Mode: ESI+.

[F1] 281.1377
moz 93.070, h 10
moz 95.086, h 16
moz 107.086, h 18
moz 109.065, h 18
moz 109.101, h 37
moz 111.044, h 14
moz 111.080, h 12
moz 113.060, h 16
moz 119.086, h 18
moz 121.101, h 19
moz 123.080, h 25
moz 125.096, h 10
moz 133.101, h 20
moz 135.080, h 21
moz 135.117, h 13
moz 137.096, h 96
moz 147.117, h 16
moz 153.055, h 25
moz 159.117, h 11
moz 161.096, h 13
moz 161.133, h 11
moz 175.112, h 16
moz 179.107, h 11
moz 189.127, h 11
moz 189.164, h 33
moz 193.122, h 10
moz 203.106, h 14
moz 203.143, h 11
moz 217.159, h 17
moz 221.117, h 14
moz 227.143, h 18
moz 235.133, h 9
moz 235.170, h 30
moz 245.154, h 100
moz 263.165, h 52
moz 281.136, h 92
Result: Mass differences fit C2H4O2 to 221.117, C6H10O4 to 135.080, C6H10O5 to 119.086. Low-mass fragments fit 161.133 C12H17+, 159.117 C12H15+, 153.055 C8H9O3+, 147.117 C11H15+, 137.096 C9H13O+, 135.117 C10H15+, 135.080 C9H11O+, 133.101 C10H13+, 125.096 C8H13O+, 119.086 C9H11+, 113.060 C6H9O2+, 111.080 C7H11O+, 111.044 C6H7O2+, 109.101 C8H13+, 109.065 C7H9O+, 107.086 C8H11+, 95.086 C7H11+, 93.070 C7H9+. Retention 5.3 min.

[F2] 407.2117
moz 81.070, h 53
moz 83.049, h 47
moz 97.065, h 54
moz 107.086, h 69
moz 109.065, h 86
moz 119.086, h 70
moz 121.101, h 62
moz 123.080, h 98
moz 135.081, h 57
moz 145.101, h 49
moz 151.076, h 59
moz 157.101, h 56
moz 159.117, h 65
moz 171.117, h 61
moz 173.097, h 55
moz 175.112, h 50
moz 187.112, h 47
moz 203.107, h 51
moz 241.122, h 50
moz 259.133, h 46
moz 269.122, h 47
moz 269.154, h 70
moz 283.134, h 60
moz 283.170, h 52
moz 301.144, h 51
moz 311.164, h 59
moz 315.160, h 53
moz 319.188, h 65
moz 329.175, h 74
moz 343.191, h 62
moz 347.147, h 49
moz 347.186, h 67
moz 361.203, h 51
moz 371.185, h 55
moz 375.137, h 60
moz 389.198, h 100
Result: Probably not a sample metabolite as such: calcium adduct ion, CaC16H37N3O4S+. A better scan would help confirm this. Estimated probability 0.67. Retention 5.1 min.

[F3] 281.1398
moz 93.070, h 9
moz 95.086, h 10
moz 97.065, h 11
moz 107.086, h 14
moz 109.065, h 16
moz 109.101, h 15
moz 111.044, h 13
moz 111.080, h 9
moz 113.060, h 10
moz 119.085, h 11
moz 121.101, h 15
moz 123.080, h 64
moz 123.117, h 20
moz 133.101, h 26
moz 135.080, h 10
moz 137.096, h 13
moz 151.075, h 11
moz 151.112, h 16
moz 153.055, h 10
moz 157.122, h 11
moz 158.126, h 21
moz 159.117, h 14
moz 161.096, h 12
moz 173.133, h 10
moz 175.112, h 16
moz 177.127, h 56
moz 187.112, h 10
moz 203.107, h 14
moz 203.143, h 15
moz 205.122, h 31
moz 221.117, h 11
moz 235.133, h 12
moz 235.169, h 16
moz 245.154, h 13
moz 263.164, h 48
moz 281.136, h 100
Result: Low-mass fragments fit 173.133 C13H17+, 159.117 C12H15+, 157.122 C9H17O2+, 153.055 C8H9O3+, 151.112 C10H15O+, 137.096 C9H13O+, 135.080 C9H11O+, 133.101 C10H13+, 123.117 C9H15+, 119.085 C9H11+, 113.060 C6H9O2+, 111.080 C7H11O+, 111.044 C6H7O2+, 109.101 C8H13+, 109.065 C7H9O+, 107.086 C8H11+, 97.065 C6H9O+, 95.086 C7H11+, 93.070 C7H9+. Retention 5.1 min.

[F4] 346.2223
moz 81.070, h 20, ion C6H9+
moz 93.070, h 23, ion C7H9+
moz 95.049, h 20, ion C6H7O+
moz 95.086, h 41, ion C7H11+
moz 97.065, h 100, ion C6H9O+
moz 99.044, h 73, ion C5H7O2+
moz 101.060, h 38, ion C5H9O2+
moz 107.086, h 29, ion C8H11+
moz 109.065, h 31, ion C7H9O+
moz 109.101, h 47, ion C8H13+
moz 111.080, h 49, ion C7H11O+
moz 113.060, h 97, ion C6H9O2+
moz 115.039, h 36, ion C5H7O3+
moz 115.076, h 22, ion C6H11O2+
moz 121.101, h 33
moz 123.080, h 61
moz 123.117, h 20, ion C9H15+
moz 125.096, h 33, ion C8H13O+
moz 135.080, h 20, ion C9H11O+
moz 137.096, h 26, ion C9H13O+
moz 153.091, h 21, ion C9H13O2+
moz 157.086, h 23, ion C8H13O3+
moz 159.117, h 29, ion C12H15+
moz 201.128, h 71, ion C14H17O+
moz 219.138, h 52, ion C14H19O2+
moz 229.123, h 32, ion C15H17O2+
moz 233.154, h 36, ion C15H21O2+
moz 247.133, h 58, ion C15H19O3+ (loss of C2H13NO3)
moz 251.164, h 27, ion C15H23O3+ (loss of C2H9NO3)
moz 261.149, h 45, ion C16H21O3+ (loss of CH11NO3)
moz 265.217, h 33
moz 279.159, h 57, ion C16H23O4+ (loss of CH9NO2)
moz 293.175, h 20, ion C17H25O4+ (loss of 2 H2O + NH3)
moz 297.170, h 27, ion C16H25O5+ (loss of CH7NO)
moz 305.136, h 32
moz 305.173, h 29
Result: Tentative composition C17H32NO6+. Estimated probability 0.76. Retention 5.3 min.

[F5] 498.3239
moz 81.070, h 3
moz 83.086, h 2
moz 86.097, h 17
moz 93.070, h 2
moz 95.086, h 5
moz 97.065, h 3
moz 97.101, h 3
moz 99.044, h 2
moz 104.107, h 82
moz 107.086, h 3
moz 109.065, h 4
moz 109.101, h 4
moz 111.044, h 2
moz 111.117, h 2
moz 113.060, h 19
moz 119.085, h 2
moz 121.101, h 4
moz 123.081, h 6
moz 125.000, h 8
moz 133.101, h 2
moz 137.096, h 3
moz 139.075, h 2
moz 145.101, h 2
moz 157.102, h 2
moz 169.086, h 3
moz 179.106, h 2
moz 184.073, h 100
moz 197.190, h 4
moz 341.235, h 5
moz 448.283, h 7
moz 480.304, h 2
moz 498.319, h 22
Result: Low-mass fragments fit 113.060 C6H9O2+, 104.107 C5H14NO+, 86.097 C5H12N+. Often a marker: 104.107 (choline); isomers are possible. Retention 5.5 min.

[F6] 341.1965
moz 79.055, h 8, ion C6H7+
moz 81.070, h 10, ion C6H9+
moz 93.070, h 9, ion C7H9+
moz 95.049, h 7, ion C6H7O+
moz 95.086, h 24, ion C7H11+
moz 97.065, h 100, ion C6H9O+
moz 99.044, h 26, ion C5H7O2+
moz 99.081, h 9, ion C6H11O+
moz 101.060, h 18, ion C5H9O2+
moz 107.086, h 15, ion C8H11+
moz 109.065, h 25, ion C7H9O+
moz 109.101, h 21, ion C8H13+
moz 111.044, h 9, ion C6H7O2+
moz 111.080, h 15, ion C7H11O+
moz 113.060, h 15, ion C6H9O2+
moz 115.075, h 11, ion C6H11O2+
moz 119.086, h 13, ion C9H11+
moz 121.101, h 15
moz 123.081, h 45
moz 125.060, h 9, ion C7H9O2+
moz 125.096, h 8, ion C8H13O+
moz 133.101, h 9, ion C10H13+
moz 135.081, h 9, ion C9H11O+
moz 137.096, h 24, ion C9H13O+
moz 139.075, h 16, ion C8H11O2+
moz 141.091, h 8, ion C8H13O2+
moz 145.101, h 7, ion C11H13+
moz 147.080, h 8, ion C10H11O+
moz 153.091, h 9, ion C9H13O2+
moz 159.117, h 8, ion C12H15+
moz 161.096, h 9, ion C11H13O+
moz 165.091, h 7, ion C10H13O2+
moz 169.086, h 16, ion C9H13O3+
moz 175.112, h 9, ion C12H15O+
moz 179.107, h 9, ion C11H15O2+
moz 207.101, h 8, ion C12H15O3+
Result: Tentative composition C18H29O6+. Estimated probability 0.80. Retention 5.2 min.

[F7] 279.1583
moz 95.086, h 16, ion C7H11+
moz 107.086, h 20, ion C8H11+
moz 109.065, h 14, ion C7H9O+
moz 109.101, h 21, ion C8H13+
moz 111.044, h 11, ion C6H7O2+
moz 119.086, h 17, ion C9H11+
moz 121.101, h 20
moz 123.042, h 53
moz 123.080, h 36
moz 133.101, h 12, ion C10H13+
moz 135.081, h 11, ion C9H11O+
moz 137.096, h 12, ion C9H13O+
moz 139.075, h 15, ion C8H11O2+
moz 145.101, h 16, ion C11H13+
moz 149.060, h 10, ion C9H9O2+
moz 149.096, h 11, ion C10H13O+
moz 151.075, h 13, ion C9H11O2+
moz 159.117, h 19, ion C12H15+
moz 161.096, h 10, ion C11H13O+
moz 163.112, h 12, ion C11H15O+
moz 165.090, h 13, ion C10H13O2+
moz 173.133, h 19, ion C13H17+
moz 177.091, h 13, ion C11H13O2+
moz 187.112, h 12, ion C13H15O+ (loss of C3H8O3)
moz 201.127, h 20, ion C14H17O+ (loss of C2H6O3)
moz 205.086, h 11, ion C12H13O3+ (loss of C4H10O)
moz 205.122, h 12, ion C13H17O2+ (loss of C3H6O2)
moz 219.057, h 63
moz 219.102, h 12, ion C13H15O3+ (loss of C3H8O)
moz 219.138, h 26, ion C14H19O2+ (loss of C2H4O2)
moz 223.058, h 13
moz 233.153, h 18, ion C15H21O2+ (loss of CH2O2)
moz 247.133, h 17, ion C15H19O3+ (loss of CH4O)
moz 261.149, h 17, ion C16H21O3+ (loss of H2O)
moz 261.185, h 15
moz 279.158, h 100, ion C16H23O4+ precursor
Result: Ion formula C16H23O4+; adduct and structure open. A better scan would help confirm this. Estimated probability 0.90. Retention 5.4 min.

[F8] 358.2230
moz 81.070, h 7, ion C6H9+
moz 93.070, h 6, ion C7H9+
moz 95.086, h 22, ion C7H11+
moz 97.065, h 100, ion C6H9O+
moz 99.044, h 34, ion C5H7O2+
moz 101.060, h 21, ion C5H9O2+
moz 107.086, h 9, ion C8H11+
moz 109.065, h 16, ion C7H9O+
moz 109.101, h 18, ion C8H13+
moz 111.044, h 6, ion C6H7O2+
moz 111.081, h 13, ion C7H11O+
moz 113.060, h 14, ion C6H9O2+
moz 115.075, h 8, ion C6H11O2+
moz 119.086, h 8, ion C9H11+
moz 121.101, h 9
moz 123.080, h 34
moz 123.117, h 5, ion C9H15+
moz 125.060, h 6, ion C7H9O2+
moz 125.096, h 5, ion C8H13O+
moz 127.075, h 5, ion C7H11O2+
moz 137.096, h 20, ion C9H13O+
moz 139.075, h 13, ion C8H11O2+
moz 141.091, h 8, ion C8H13O2+
moz 153.091, h 8, ion C9H13O2+
moz 155.107, h 6, ion C9H15O2+
moz 157.086, h 11, ion C8H13O3+
moz 165.091, h 6, ion C10H13O2+
moz 169.086, h 14, ion C9H13O3+
moz 179.106, h 5, ion C11H15O2+
moz 199.096, h 6, ion C10H15O4+
moz 213.111, h 5
moz 245.154, h 5, ion C16H21O2+
moz 263.164, h 6, ion C16H23O3+ (loss of C2H9NO3)
moz 305.174, h 7, ion C18H25O4+ (loss of 2 H2O + NH3)
moz 323.185, h 7, ion C18H27O5+ (loss of H2O + NH3)
moz 341.196, h 8, ion C18H29O6+ (loss of NH3)
Result: Likely formula C18H28O6 ([M+NH4]+, ion C18H32NO6+). Estimated probability 0.77. Retention 5.2 min.

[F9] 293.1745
moz 95.086, h 14, ion C7H11+
moz 101.060, h 17, ion C5H9O2+
moz 107.086, h 18, ion C8H11+
moz 109.065, h 18, ion C7H9O+
moz 109.101, h 16, ion C8H13+
moz 111.044, h 29, ion C6H7O2+
moz 113.060, h 12, ion C6H9O2+
moz 119.086, h 18, ion C9H11+
moz 121.101, h 16
moz 123.080, h 47
moz 129.055, h 23, ion C6H9O3+
moz 133.101, h 15, ion C10H13+
moz 137.096, h 16, ion C9H13O+
moz 139.075, h 15, ion C8H11O2+
moz 145.101, h 17, ion C11H13+
moz 147.065, h 16, ion C6H11O4+
moz 157.101, h 12, ion C12H13+
moz 159.117, h 19, ion C12H15+
moz 163.075, h 13, ion C10H11O2+
moz 173.097, h 17, ion C12H13O+
moz 173.133, h 14, ion C13H17+
moz 183.102, h 12, ion C10H15O3+
moz 187.112, h 18, ion C13H15O+
moz 201.128, h 12, ion C14H17O+ (loss of C3H8O3)
moz 205.122, h 12, ion C13H17O2+ (loss of C4H8O2)
moz 215.107, h 12, ion C14H15O2+ (loss of C3H10O2)
moz 215.143, h 14, ion C15H19O+ (loss of C2H6O3)
moz 233.117, h 20, ion C14H17O3+ (loss of C3H8O)
moz 233.153, h 15, ion C15H21O2+ (loss of C2H4O2)
moz 247.169, h 19, ion C16H23O2+ (loss of CH2O2)
moz 257.092, h 20
moz 257.153, h 14, ion C17H21O2+ (loss of 2 H2O)
moz 258.100, h 50
moz 275.128, h 12
moz 275.164, h 25, ion C17H23O3+ (loss of H2O)
moz 293.173, h 100, ion C17H25O4+ precursor
Result: Ion formula C17H25O4+; adduct and structure open. Estimated probability 0.98. Retention 5.3 min.
Structure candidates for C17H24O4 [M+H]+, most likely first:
  Trichodermin, CC(=O)OC1CC2OC3C=C(C)CCC3(C)C1(C)C21CO1: 19%
  something else: 81%

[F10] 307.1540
moz 95.086, h 5, ion C7H11+
moz 97.065, h 5, ion C6H9O+
moz 107.086, h 6, ion C8H11+
moz 109.065, h 6, ion C7H9O+
moz 111.044, h 5, ion C6H7O2+
moz 119.086, h 6, ion C9H11+
moz 121.101, h 6
moz 123.042, h 23
moz 123.081, h 10
moz 133.101, h 5, ion C10H13+
moz 135.080, h 5, ion C9H11O+
moz 137.096, h 5, ion C9H13O+
moz 145.101, h 6, ion C11H13+
moz 151.075, h 6, ion C9H11O2+
moz 157.122, h 8, ion C9H17O2+
moz 159.117, h 8, ion C12H15+
moz 161.096, h 5, ion C11H13O+
moz 165.052, h 5
moz 173.096, h 6, ion C12H13O+
moz 173.133, h 6, ion C13H17+
moz 187.111, h 7, ion C13H15O+
moz 193.084, h 36
moz 201.127, h 8, ion C14H17O+
moz 205.122, h 5, ion C13H17O2+
moz 207.100, h 8
moz 215.107, h 5, ion C14H15O2+ (loss of C3H8O3)
moz 219.138, h 6, ion C14H19O2+ (loss of C3H4O3)
moz 229.123, h 9, ion C15H17O2+ (loss of C2H6O3)
moz 243.138, h 7, ion C16H19O2+ (loss of CH2O2 + H2O)
moz 247.132, h 9, ion C15H19O3+ (loss of C2H4O2)
moz 261.149, h 7, ion C16H21O3+ (loss of CH2O2)
moz 271.168, h 5
moz 275.128, h 5, ion C16H19O4+ (loss of CH4O)
moz 289.143, h 11, ion C17H21O4+ (loss of H2O)
moz 289.180, h 9
moz 307.152, h 100, ion C17H23O5+ precursor
Result: Ion formula C17H23O5+; adduct and structure open. A better scan would help confirm this. Estimated probability 0.98. Retention 5.1 min.

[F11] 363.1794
moz 107.086, h 8, ion C8H11+
moz 109.065, h 9, ion C7H9O+
moz 119.086, h 8, ion C9H11+
moz 123.042, h 40
moz 123.081, h 10
moz 133.101, h 8, ion C10H13+
moz 143.070, h 8, ion C7H11O3+
moz 145.101, h 8, ion C11H13+
moz 157.101, h 8, ion C12H13+
moz 159.117, h 8, ion C12H15+
moz 161.096, h 9, ion C11H13O+
moz 165.052, h 10
moz 171.117, h 8, ion C13H15+
moz 173.096, h 8, ion C12H13O+
moz 175.111, h 10, ion C12H15O+
moz 197.133, h 7, ion C15H17+
moz 206.092, h 9
moz 225.127, h 8, ion C16H17O+
moz 229.122, h 8, ion C15H17O2+
moz 239.144, h 7, ion C17H19O+
moz 243.138, h 8, ion C16H19O2+
moz 249.109, h 8
moz 257.154, h 9, ion C17H21O2+
moz 263.125, h 7
moz 267.138, h 9, ion C18H19O2+ (loss of C2H8O4)
moz 271.170, h 10, ion C18H23O2+ (loss of C2H4O4)
moz 275.162, h 11
moz 285.149, h 13, ion C18H21O3+ (loss of C2H6O3)
moz 299.164, h 11, ion C19H23O3+ (loss of CH2O2 + H2O)
moz 303.159, h 11, ion C18H23O4+ (loss of C2H4O2)
moz 313.144, h 8, ion C19H21O4+ (loss of CH6O2)
moz 317.175, h 14, ion C19H25O4+ (loss of CH2O2)
moz 327.159, h 8, ion C20H23O4+ (loss of 2 H2O)
moz 331.154, h 9, ion C19H23O5+ (loss of CH4O)
moz 345.169, h 21, ion C20H25O5+ (loss of H2O)
moz 363.179, h 100, ion C20H27O6+ precursor
Result: Likely formula C20H26O6 ([M+H]+, ion C20H27O6+). Estimated probability 0.71. Retention 5.2 min.

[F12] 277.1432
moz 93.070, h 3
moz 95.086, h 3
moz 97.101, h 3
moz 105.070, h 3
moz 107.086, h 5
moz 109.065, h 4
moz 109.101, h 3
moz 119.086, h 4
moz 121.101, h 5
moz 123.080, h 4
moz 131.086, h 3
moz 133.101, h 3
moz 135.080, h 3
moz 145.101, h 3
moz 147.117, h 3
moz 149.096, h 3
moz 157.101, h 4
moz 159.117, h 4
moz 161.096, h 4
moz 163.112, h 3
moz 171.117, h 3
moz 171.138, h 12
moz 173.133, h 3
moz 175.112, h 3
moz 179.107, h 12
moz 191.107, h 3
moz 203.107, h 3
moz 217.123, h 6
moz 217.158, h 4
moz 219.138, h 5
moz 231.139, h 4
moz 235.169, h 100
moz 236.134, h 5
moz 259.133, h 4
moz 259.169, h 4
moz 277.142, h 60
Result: Low-mass fragments fit 171.138 C10H19O2+, 107.086 C8H11+. Retention 5.4 min.

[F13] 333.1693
moz 95.086, h 21, ion C7H11+
moz 107.086, h 21, ion C8H11+
moz 109.065, h 16, ion C7H9O+
moz 109.101, h 14, ion C8H13+
moz 113.060, h 13, ion C6H9O2+
moz 119.086, h 16, ion C9H11+
moz 121.101, h 15
moz 123.081, h 21
moz 133.101, h 15, ion C10H13+
moz 135.080, h 13, ion C9H11O+
moz 145.101, h 20, ion C11H13+
moz 149.096, h 13, ion C10H13O+
moz 157.101, h 22, ion C12H13+
moz 159.117, h 22, ion C12H15+
moz 171.117, h 19, ion C13H15+
moz 173.096, h 15, ion C12H13O+
moz 173.132, h 13, ion C13H17+
moz 185.132, h 16, ion C14H17+
moz 187.112, h 12, ion C13H15O+
moz 199.112, h 14, ion C14H15O+
moz 213.128, h 17, ion C15H17O+
moz 227.107, h 13, ion C15H15O2+
moz 227.143, h 16, ion C16H19O+
moz 231.138, h 15, ion C15H19O2+
moz 241.123, h 13, ion C16H17O2+ (loss of C3H8O3)
moz 245.154, h 12, ion C16H21O2+ (loss of C3H4O3)
moz 255.138, h 21, ion C17H19O2+ (loss of C2H6O3)
moz 269.154, h 15, ion C18H21O2+ (loss of CH2O2 + H2O)
moz 273.148, h 20, ion C17H21O3+ (loss of C2H4O2)
moz 287.164, h 21, ion C18H23O3+ (loss of CH2O2)
moz 287.201, h 16
moz 297.185, h 12
moz 301.144, h 14, ion C18H21O4+ (loss of CH4O)
moz 315.159, h 26, ion C19H23O4+ (loss of H2O)
moz 315.196, h 26
moz 333.169, h 100, ion C19H25O5+ precursor
Result: Ion formula C19H25O5+; adduct and structure open. A better scan would help confirm this. Estimated probability 0.96. Retention 5.4 min.

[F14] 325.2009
moz 93.070, h 26, ion C7H9+
moz 95.086, h 32, ion C7H11+
moz 97.065, h 34, ion C6H9O+
moz 107.086, h 43, ion C8H11+
moz 109.065, h 35, ion C7H9O+
moz 109.101, h 46, ion C8H13+
moz 111.044, h 23, ion C6H7O2+
moz 111.080, h 25, ion C7H11O+
moz 113.060, h 26, ion C6H9O2+
moz 119.086, h 34, ion C9H11+
moz 121.101, h 43
moz 123.080, h 100
moz 133.101, h 38, ion C10H13+
moz 137.096, h 44, ion C9H13O+
moz 139.075, h 31, ion C8H11O2+
moz 145.101, h 27, ion C11H13+
moz 149.096, h 26, ion C10H13O+
moz 157.122, h 51, ion C9H17O2+
moz 158.126, h 69
moz 159.117, h 29, ion C12H15+
moz 161.096, h 26, ion C11H13O+
moz 163.112, h 24, ion C11H15O+
moz 173.133, h 23, ion C13H17+
moz 179.107, h 39, ion C11H15O2+
moz 187.112, h 24
moz 205.123, h 27, ion C13H17O2+
moz 218.979, h 34
moz 233.117, h 28
moz 247.133, h 28, ion C15H19O3+ (loss of C3H10O2)
moz 261.185, h 36, ion C17H25O2+ (loss of CH2O2 + H2O)
moz 265.144, h 26, ion C15H21O4+ (loss of C3H8O)
moz 271.169, h 36, ion C18H23O2+ (loss of 3 H2O)
moz 279.196, h 25, ion C17H27O3+ (loss of CH2O2)
moz 289.180, h 54, ion C18H25O3+ (loss of 2 H2O)
moz 307.155, h 25
moz 307.191, h 35, ion C18H27O4+ (loss of H2O)
Result: Likely formula C18H28O5 ([M+H]+, ion C18H29O5+). Estimated probability 0.83. Retention 5.2 min.
Structure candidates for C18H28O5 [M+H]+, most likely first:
  Hymeglusin, CC(=CC(=O)O)C=C(C)CC(C)CCCCC1OC(=O)C1CO: 19%
  CC(C)C1C(=O)OC2OC3(C)CCC4C(C)CCC1(C)C24OO3: 12%
  CC1=C(CCCO)OC2OC3(C)CCC4C(C)CCC1C24OO3: 8%
  CCCCC1C(=O)OC2OC3(C)CCC4C(C)CCC1C24OO3: 6%
  CCCC1C(=O)OC2OC3(C)CCCC4C(C)CCC1C24OO3: 4%
  something else: 51%

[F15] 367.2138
moz 81.070, h 23, ion C6H9+
moz 93.070, h 23, ion C7H9+
moz 95.086, h 34, ion C7H11+
moz 97.065, h 35, ion C6H9O+
moz 99.044, h 22, ion C5H7O2+
moz 107.086, h 34, ion C8H11+
moz 109.065, h 45, ion C7H9O+
moz 109.101, h 28, ion C8H13+
moz 111.080, h 21, ion C7H11O+
moz 113.060, h 30, ion C6H9O2+
moz 119.085, h 28, ion C9H11+
moz 121.101, h 41
moz 123.080, h 100
moz 133.101, h 23, ion C10H13+
moz 135.080, h 25, ion C9H11O+
moz 137.096, h 29, ion C9H13O+
moz 139.075, h 35, ion C8H11O2+
moz 145.101, h 20, ion C11H13+
moz 147.117, h 23, ion C11H15+
moz 149.096, h 26, ion C10H13O+
moz 151.076, h 21, ion C9H11O2+
moz 157.101, h 19, ion C12H13+
moz 159.117, h 29, ion C12H15+
moz 161.096, h 20, ion C11H13O+
moz 163.075, h 19, ion C10H11O2+
moz 165.091, h 23, ion C10H13O2+
moz 169.086, h 19, ion C9H13O3+
moz 173.096, h 21, ion C12H13O+
moz 179.107, h 21, ion C11H15O2+
moz 187.112, h 20, ion C13H15O+
moz 229.123, h 19
moz 289.147, h 20
moz 289.176, h 19
moz 331.191, h 21, ion C20H27O4+ (loss of 2 H2O)
moz 349.201, h 21, ion C20H29O5+ (loss of H2O)
moz 367.210, h 32, ion C20H31O6+ precursor
Result: Tentative composition C20H31O6+. Estimated probability 0.82. Retention 5.4 min.

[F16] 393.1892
moz 81.070, h 13, ion C6H9+
moz 95.086, h 15, ion C7H11+
moz 97.065, h 12, ion C6H9O+
moz 107.086, h 15, ion C8H11+
moz 109.065, h 27, ion C7H9O+
moz 109.101, h 15, ion C8H13+
moz 119.086, h 16, ion C9H11+
moz 121.065, h 14, ion C8H9O+
moz 121.101, h 15
moz 123.080, h 32
moz 133.101, h 15, ion C10H13+
moz 135.080, h 14, ion C9H11O+
moz 137.096, h 13, ion C9H13O+
moz 145.101, h 15, ion C11H13+
moz 149.097, h 12, ion C10H13O+
moz 151.075, h 14, ion C9H11O2+
moz 159.117, h 15, ion C12H15+
moz 161.096, h 18, ion C11H13O+
moz 173.096, h 14, ion C12H13O+
moz 185.132, h 13, ion C14H17+
moz 187.112, h 14, ion C13H15O+
moz 199.113, h 15, ion C14H15O+
moz 241.123, h 14, ion C16H17O2+
moz 255.139, h 14, ion C17H19O2+
moz 269.153, h 13, ion C18H21O2+
moz 283.133, h 14, ion C18H19O3+
moz 287.164, h 14, ion C18H23O3+
moz 297.149, h 19, ion C19H21O3+ (loss of C2H8O4)
moz 315.159, h 22, ion C19H23O4+ (loss of C2H6O3)
moz 329.175, h 12, ion C20H25O4+ (loss of CH2O2 + H2O)
moz 333.169, h 16, ion C19H25O5+ (loss of C2H4O2)
moz 347.186, h 15, ion C20H27O5+ (loss of CH2O2)
moz 357.170, h 16, ion C21H25O5+ (loss of 2 H2O)
moz 361.165, h 15, ion C20H25O6+ (loss of CH4O)
moz 375.180, h 21, ion C21H27O6+ (loss of H2O)
moz 393.189, h 100, ion C21H29O7+ precursor
Result: Likely formula C21H28O7 ([M+H]+, ion C21H29O7+). Likely class: Prenol lipids. Estimated probability 0.89. Retention 5.3 min.

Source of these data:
Source given for the study: environmental samples
Mass spectrometer: Q Exactive
Preparation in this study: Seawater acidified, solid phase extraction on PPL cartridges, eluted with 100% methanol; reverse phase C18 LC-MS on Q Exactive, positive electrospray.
Extract: solid phase extraction (PPL), methanol
Material: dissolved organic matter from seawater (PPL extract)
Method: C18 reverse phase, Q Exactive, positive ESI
Study: Lab ETNP 2017 and 2018
